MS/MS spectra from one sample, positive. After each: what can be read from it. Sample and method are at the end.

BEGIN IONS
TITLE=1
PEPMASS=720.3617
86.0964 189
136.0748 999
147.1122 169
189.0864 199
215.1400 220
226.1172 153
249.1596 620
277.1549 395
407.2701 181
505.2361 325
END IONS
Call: Fragments with one fitting formula: 147.1122 C6H15N2O2+, 86.0964 C5H12N+. Possible markers: 86.0964 (leucine or isoleucine immonium). Eluted at 197 s.

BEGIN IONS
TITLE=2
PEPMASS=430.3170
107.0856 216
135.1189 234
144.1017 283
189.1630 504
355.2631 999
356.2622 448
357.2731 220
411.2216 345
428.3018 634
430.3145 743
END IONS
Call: Fragments with one fitting formula: 144.1017 C7H14NO2+, 107.0856 C8H11+. Eluted at 278 s.

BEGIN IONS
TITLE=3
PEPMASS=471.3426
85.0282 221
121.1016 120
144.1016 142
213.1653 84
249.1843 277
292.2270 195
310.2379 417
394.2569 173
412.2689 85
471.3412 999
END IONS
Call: Best ion formula, uncertain: C25H47N2O6+. Eluted at 272 s.
Fragment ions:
  m/z 471.3412 precursor
  m/z 412.2689 C22H38NO6+ loss of C3H9N
  m/z 394.2569 C22H36NO5+ loss of C3H11NO
  m/z 310.2379 C18H32NO3+
  m/z 292.2270 C18H30NO2+
  m/z 249.1843 C16H25O2+
  m/z 144.1016 C7H14NO2+
  m/z 121.1016 C9H13+
  m/z 85.0282 C4H5O2+

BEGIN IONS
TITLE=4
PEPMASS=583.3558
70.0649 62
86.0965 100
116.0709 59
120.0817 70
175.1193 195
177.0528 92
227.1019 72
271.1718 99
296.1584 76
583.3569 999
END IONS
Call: Fragments with one fitting formula: 116.0709 C5H10NO2+, 86.0965 C5H12N+, 70.0649 C4H8N+. Possible markers: 86.0965 (leucine or isoleucine immonium), 70.0649 (proline immonium). Eluted at 198 s.

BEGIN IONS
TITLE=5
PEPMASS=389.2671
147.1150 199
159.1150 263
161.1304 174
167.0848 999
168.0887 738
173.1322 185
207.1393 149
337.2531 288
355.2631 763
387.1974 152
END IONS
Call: Best ion formula, uncertain: C24H37O4+. Eluted at 260 s.

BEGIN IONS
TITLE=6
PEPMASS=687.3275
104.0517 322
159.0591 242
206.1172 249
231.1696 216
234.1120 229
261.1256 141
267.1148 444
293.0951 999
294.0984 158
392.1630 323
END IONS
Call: No annotation. Eluted at 200 s.

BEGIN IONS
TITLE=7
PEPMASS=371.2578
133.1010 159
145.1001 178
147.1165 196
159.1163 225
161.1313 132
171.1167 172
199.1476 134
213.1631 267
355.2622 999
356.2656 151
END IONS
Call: The ion is C24H35O3+. Eluted at 278 s.
Fragment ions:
  m/z 213.1631 C16H21+
  m/z 199.1476 C15H19+
  m/z 171.1167 C13H15+
  m/z 161.1313 C12H17+
  m/z 159.1163 C12H15+
  m/z 147.1165 C11H15+
  m/z 145.1001 C11H13+
  m/z 133.1010 C10H13+

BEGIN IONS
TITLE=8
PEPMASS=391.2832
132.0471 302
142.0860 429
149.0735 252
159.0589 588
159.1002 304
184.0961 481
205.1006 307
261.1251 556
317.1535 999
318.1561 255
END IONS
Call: Fragments with one fitting formula: 142.0860 C7H12NO2+. Eluted at 263 s.

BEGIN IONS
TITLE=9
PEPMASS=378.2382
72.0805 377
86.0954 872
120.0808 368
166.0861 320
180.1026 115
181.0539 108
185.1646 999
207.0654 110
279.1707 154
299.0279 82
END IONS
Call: [M+H]+ of C20H31N3O4; a weak lead is Val-Ile-Phe, CCC(C)C(NC(=O)C(N)C(C)C)C(=O)NC(Cc1ccccc1)C(=O)O or something close to it. Class: Polypeptides. Eluted at 214 s.
Candidates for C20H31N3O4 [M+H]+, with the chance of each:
  0.19 Val-Leu-Phe, CC(C)CC(NC(=O)C(N)C(C)C)C(=O)NC(Cc1ccccc1)C(=O)O
  0.08 Val-Ile-Phe, CCC(C)C(NC(=O)C(N)C(C)C)C(=O)NC(Cc1ccccc1)C(=O)O
  0.73 other
Fragment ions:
  m/z 279.1707 C15H23N2O3+ loss of C5H9NO
  m/z 207.0654 C11H11O4+
  m/z 185.1646 C10H21N2O+
  m/z 166.0861 C9H12NO2+
  m/z 120.0808 C8H10N+
  m/z 86.0954 C5H12N+
  m/z 72.0805 C4H10N+

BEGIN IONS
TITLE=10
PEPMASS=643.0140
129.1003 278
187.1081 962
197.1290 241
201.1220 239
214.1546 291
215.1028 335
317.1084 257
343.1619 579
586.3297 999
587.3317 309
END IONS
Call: No annotation. Eluted at 205 s.

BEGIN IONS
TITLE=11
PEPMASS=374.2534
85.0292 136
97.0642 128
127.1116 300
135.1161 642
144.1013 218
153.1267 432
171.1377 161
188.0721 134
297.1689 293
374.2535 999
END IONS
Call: C19H36NO6+; most likely C19H35NO6 as [M+H]+. No structure assigned. Eluted at 237 s.
Candidates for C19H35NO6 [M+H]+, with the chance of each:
  0.12 CCCCCC(O)C1CCC(CC(=O)OC(CC(=O)[O-])C[N+](C)(C)C)O1 (in silico)
  0.88 other
Fragment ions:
  m/z 374.2535 precursor
  m/z 297.1689 C16H25O5+ loss of C3H11NO
  m/z 171.1377 C10H19O2+
  m/z 153.1267 C10H17O+
  m/z 144.1013 C7H14NO2+
  m/z 135.1161 C10H15+
  m/z 127.1116 C8H15O+
  m/z 97.0642 C6H9O+

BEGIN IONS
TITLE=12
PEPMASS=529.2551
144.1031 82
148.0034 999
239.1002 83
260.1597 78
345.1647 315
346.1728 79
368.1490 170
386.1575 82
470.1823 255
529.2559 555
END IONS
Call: Best ion formula, uncertain: C23H42N2NaO8S+. Eluted at 244 s.
Fragment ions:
  m/z 529.2559 precursor
  m/z 470.1823 C20H33NNaO8S+ loss of C3H9N
  m/z 368.1490 C16H27NNaO5S+
  m/z 239.1002 C9H16N2NaO4+

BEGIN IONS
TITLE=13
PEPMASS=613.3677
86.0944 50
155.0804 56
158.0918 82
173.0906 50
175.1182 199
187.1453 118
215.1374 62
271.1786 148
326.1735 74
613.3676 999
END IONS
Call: C27H49N8O8+; most likely C27H48N8O8 as [M+H]+. No structure assigned. Eluted at 199 s.
Fragment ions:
  m/z 613.3676 precursor
  m/z 326.1735 C20H24NO3+
  m/z 175.1182 C6H15N4O2+
  m/z 158.0918 C6H12N3O2+
  m/z 155.0804 C7H11N2O2+

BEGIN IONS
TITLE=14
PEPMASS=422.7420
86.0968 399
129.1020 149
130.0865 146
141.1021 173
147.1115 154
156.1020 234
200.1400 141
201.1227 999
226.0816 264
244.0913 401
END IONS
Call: Fragments with one fitting formula: 156.1020 C8H14NO2+, 141.1021 C7H13N2O+, 130.0865 C6H12NO2+, 129.1020 C6H13N2O+, 86.0968 C5H12N+. Possible markers: 86.0968 (leucine or isoleucine immonium). Eluted at 204 s.

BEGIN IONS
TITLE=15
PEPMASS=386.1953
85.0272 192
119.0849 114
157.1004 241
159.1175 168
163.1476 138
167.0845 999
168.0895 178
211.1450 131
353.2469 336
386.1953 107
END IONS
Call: Best ion formula, uncertain: C22H28NO5+. Eluted at 262 s.
Fragment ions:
  m/z 386.1953 precursor
  m/z 167.0845 C13H11+
  m/z 163.1476 C12H19+
  m/z 157.1004 C12H13+
  m/z 119.0849 C9H11+
  m/z 85.0272 C4H5O2+

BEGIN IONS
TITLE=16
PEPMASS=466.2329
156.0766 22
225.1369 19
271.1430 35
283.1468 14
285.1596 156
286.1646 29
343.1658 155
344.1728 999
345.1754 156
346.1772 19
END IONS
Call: No confident match or formula. Eluted at 235 s.

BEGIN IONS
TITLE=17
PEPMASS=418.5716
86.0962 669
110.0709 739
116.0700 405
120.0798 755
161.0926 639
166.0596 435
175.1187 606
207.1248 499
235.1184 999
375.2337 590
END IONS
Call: Fragments with one fitting formula: 120.0798 C8H10N+, 116.0700 C5H10NO2+, 110.0709 C5H8N3+, 86.0962 C5H12N+. Possible markers: 120.0798 (phenylalanine immonium), 110.0709 (histidine immonium), 86.0962 (leucine or isoleucine immonium). Eluted at 213 s.

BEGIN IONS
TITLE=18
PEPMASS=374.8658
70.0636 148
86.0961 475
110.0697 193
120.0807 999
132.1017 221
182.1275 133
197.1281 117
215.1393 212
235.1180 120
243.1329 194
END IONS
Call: Fragments with one fitting formula: 132.1017 C6H14NO2+, 120.0807 C8H10N+, 86.0961 C5H12N+. Possible markers: 120.0807 (phenylalanine immonium), 86.0961 (leucine or isoleucine immonium). Eluted at 197 s.

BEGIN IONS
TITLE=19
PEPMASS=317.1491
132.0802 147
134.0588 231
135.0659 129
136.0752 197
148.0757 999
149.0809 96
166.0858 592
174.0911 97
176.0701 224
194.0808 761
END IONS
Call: C17H21N2O4+; most likely C17H20N2O4 as [M+H]+. No structure assigned. Eluted at 237 s.
Candidates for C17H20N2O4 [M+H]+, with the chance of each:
  0.13 Cc1c(C=O)[nH]c(Cc2[nH]c(C=O)c(C)c2CCC(=O)O)c1C (in silico)
  0.03 Cc1c(C=O)[nH]c(Cc2[nH]c(C=O)c(CCC(=O)O)c2C)c1C (in silico)
  0.84 other
Fragment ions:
  m/z 194.0808 C10H12NO3+
  m/z 176.0701 C10H10NO2+
  m/z 174.0911 C11H12NO+
  m/z 166.0858 C9H12NO2+
  m/z 148.0757 C9H10NO+
  m/z 136.0752 C8H10NO+
  m/z 134.0588 C8H8NO+
  m/z 132.0802 C9H10N+

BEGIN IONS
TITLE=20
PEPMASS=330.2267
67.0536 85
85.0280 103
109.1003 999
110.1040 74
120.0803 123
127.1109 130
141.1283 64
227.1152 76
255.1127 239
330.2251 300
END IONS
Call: C17H32NO5+; most likely C17H31NO5 as [M+H]+. No structure assigned. Eluted at 233 s.
Fragment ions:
  m/z 330.2251 precursor
  m/z 127.1109 C8H15O+
  m/z 120.0803 C8H10N+
  m/z 109.1003 C8H13+
  m/z 85.0280 C4H5O2+
  m/z 67.0536 C5H7+

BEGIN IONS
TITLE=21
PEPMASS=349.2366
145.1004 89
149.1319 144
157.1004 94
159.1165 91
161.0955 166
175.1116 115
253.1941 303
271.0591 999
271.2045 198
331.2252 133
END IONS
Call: C21H33O4+; most likely C21H32O4 as [M+H]+. No structure assigned. Class: Steroids and steroid derivatives. Eluted at 230 s.
Candidates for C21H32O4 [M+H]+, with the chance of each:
  0.30 Alfadolone, CC12CC(=O)C3C(CCC4CC(O)CCC43C)C1CCC2C(=O)CO
  0.30 CC(=O)C1(O)CCC2C3CCC4CC(O)CCC4(C)C3C(=O)CC21C
  0.07 CC(=O)C1(O)CCC2C3CC(=O)C4CC(O)CCC4(C)C3CCC21C
  0.33 other
Fragment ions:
  m/z 331.2252 C21H31O3+ loss of H2O
  m/z 271.2045 C19H27O+ loss of C2H6O3
  m/z 253.1941 C19H25+ loss of C2H8O4
  m/z 175.1116 C12H15O+
  m/z 161.0955 C11H13O+
  m/z 159.1165 C12H15+
  m/z 157.1004 C12H13+
  m/z 149.1319 C11H17+
  m/z 145.1004 C11H13+

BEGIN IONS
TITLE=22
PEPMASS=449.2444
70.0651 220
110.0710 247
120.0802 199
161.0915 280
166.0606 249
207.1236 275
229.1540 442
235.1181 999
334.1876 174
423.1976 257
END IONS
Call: Probably not a sample metabolite as such: magnesium adduct ion, MgC17H37N4O8+. Eluted at 218 s.

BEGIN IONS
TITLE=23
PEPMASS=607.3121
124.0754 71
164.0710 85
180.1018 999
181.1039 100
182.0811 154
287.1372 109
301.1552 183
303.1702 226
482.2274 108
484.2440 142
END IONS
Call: C33H43N4O7+; most likely C33H42N4O7 as [M+H]+. No structure assigned. Class: Tetrapyrroles and derivatives. Eluted at 276 s.
Fragment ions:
  m/z 484.2440 C26H34N3O6+
  m/z 482.2274 C26H32N3O6+
  m/z 303.1702 C17H23N2O3+
  m/z 301.1552 C17H21N2O3+
  m/z 287.1372 C16H19N2O3+
  m/z 182.0811 C9H12NO3+
  m/z 180.1018 C10H14NO2+
  m/z 164.0710 C9H10NO2+
  m/z 124.0754 C7H10NO+

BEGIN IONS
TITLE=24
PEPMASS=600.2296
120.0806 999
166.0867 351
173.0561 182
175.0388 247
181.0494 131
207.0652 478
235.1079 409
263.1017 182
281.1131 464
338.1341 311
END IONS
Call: C28H34N5O10+; most likely C28H33N5O10 as [M+H]+. No structure assigned. Eluted at 198 s.
Candidates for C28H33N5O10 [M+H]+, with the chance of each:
  0.12 NC(Cc1ccccc1)C(=O)NC(CC(=O)O)C(=O)NCC(=O)NC(CC(=O)O)C(=O)NC(Cc1ccccc1)C(=O)O (in silico)
  0.09 NC(Cc1ccccc1)C(=O)NCC(=O)NC(CC(=O)O)C(=O)NC(CC(=O)O)C(=O)NC(Cc1ccccc1)C(=O)O (in silico)
  0.79 other
Fragment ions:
  m/z 338.1341 C15H20N3O6+
  m/z 281.1131 C13H17N2O5+
  m/z 263.1017 C13H15N2O4+
  m/z 235.1079 C12H15N2O3+
  m/z 175.0388 C10H7O3+
  m/z 173.0561 C6H9N2O4+
  m/z 166.0867 C9H12NO2+
  m/z 120.0806 C8H10N+

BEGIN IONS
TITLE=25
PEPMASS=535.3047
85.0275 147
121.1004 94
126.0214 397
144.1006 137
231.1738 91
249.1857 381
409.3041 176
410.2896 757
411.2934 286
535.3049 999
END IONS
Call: C25H47N2O8S+; most likely C25H46N2O8S as [M+H]+. No structure assigned. Eluted at 271 s.
Candidates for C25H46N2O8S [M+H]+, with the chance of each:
  0.22 C[N+](C)(C)CC(CC(=O)[O-])OC(=O)CCCCCCCC=CCCCCCC(=O)NCCS(=O)(=O)O (in silico)
  0.78 other
Fragment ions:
  m/z 535.3049 precursor
  m/z 410.2896 C23H40NO5+
  m/z 409.3041 C23H41N2O4+
  m/z 231.1738 C16H23O+
  m/z 144.1006 C7H14NO2+
  m/z 126.0214 C2H8NO3S+
  m/z 121.1004 C9H13+
  m/z 85.0275 C4H5O2+

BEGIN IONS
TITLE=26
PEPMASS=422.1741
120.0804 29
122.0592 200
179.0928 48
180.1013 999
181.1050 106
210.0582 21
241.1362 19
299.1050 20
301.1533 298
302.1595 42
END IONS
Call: Best ion formula, uncertain: C20H28N3O5S+. Eluted at 217 s.
Fragment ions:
  m/z 301.1533 C17H21N2O3+
  m/z 180.1013 C10H14NO2+
  m/z 122.0592 C7H8NO+

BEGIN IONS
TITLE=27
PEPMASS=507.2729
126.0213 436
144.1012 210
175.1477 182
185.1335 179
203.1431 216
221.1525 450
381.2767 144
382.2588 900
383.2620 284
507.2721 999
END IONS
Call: Best ion formula, uncertain: C23H43N2O8S+. Eluted at 243 s.
Fragment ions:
  m/z 507.2721 precursor
  m/z 382.2588 C21H36NO5+
  m/z 221.1525 C14H21O2+
  m/z 203.1431 C14H19O+
  m/z 175.1477 C13H19+
  m/z 144.1012 C7H14NO2+
  m/z 126.0213 C2H8NO3S+

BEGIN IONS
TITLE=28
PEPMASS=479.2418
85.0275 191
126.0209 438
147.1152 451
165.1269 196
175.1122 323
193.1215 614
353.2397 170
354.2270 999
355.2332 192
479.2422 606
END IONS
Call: Fragments with one fitting formula: 165.1269 C11H17O+, 85.0275 C4H5O2+. Eluted at 212 s.

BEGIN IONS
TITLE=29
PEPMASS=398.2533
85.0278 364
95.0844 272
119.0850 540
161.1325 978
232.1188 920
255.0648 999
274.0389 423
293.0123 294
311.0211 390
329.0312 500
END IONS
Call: The ion is C21H36NO6+. A better scan would help confirm this. Eluted at 239 s.

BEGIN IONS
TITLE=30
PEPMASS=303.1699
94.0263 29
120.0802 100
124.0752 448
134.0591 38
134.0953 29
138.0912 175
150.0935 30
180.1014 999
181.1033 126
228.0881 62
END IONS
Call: Best ion formula, uncertain: C17H23N2O3+. Eluted at 221 s.
Fragment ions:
  m/z 180.1014 C10H14NO2+
  m/z 138.0912 C8H12NO+
  m/z 124.0752 C7H10NO+
  m/z 120.0802 C8H10N+

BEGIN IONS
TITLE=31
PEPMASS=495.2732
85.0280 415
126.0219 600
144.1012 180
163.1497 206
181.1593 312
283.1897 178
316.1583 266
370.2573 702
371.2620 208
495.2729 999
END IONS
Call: C22H43N2O8S+; most likely C22H42N2O8S as [M+H]+. No structure assigned. Eluted at 235 s.
Candidates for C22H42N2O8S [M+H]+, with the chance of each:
  0.21 C[N+](C)(C)CC(CC(=O)[O-])OC(=O)CCCCCCCCCCCC(=O)NCCS(=O)(=O)O (in silico)
  0.79 other
Fragment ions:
  m/z 495.2729 precursor
  m/z 370.2573 C20H36NO5+
  m/z 316.1583 C15H26NO4S+
  m/z 283.1897 C16H27O4+
  m/z 144.1012 C7H14NO2+
  m/z 126.0219 C2H8NO3S+
  m/z 85.0280 C4H5O2+

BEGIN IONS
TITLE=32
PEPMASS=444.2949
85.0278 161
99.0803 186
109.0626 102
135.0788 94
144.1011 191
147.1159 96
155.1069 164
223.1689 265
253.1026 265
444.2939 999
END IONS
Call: Best ion formula, uncertain: C23H42NO7+. Eluted at 255 s.
Fragment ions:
  m/z 223.1689 C14H23O2+
  m/z 155.1069 C9H15O2+
  m/z 147.1159 C11H15+
  m/z 144.1011 C7H14NO2+
  m/z 99.0803 C6H11O+
  m/z 85.0278 C4H5O2+

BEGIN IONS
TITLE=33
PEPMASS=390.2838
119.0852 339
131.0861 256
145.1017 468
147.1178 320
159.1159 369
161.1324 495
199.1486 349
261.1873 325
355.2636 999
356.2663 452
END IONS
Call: Best ion formula, uncertain: C20H40NO6+. This ion alone may not settle the call. Eluted at 252 s.

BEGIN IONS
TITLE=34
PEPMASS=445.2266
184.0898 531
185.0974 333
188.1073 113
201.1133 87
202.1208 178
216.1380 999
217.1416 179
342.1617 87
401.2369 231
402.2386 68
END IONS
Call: Tentative formulas, best first: C23H33N4O3S+, score 0.25. Neutral losses: CO2 to 401.2369. Eluted at 201 s.

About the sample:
Species: Acinonyx jubatus
Mass spectrometer: maXis
Preparation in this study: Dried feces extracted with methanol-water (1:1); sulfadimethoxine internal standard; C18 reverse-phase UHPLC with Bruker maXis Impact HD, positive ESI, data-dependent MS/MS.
Material: feces
Treatment: original diet (Special Beef)
Health: unhealthy
Method: C18 positive ESI maXis
Data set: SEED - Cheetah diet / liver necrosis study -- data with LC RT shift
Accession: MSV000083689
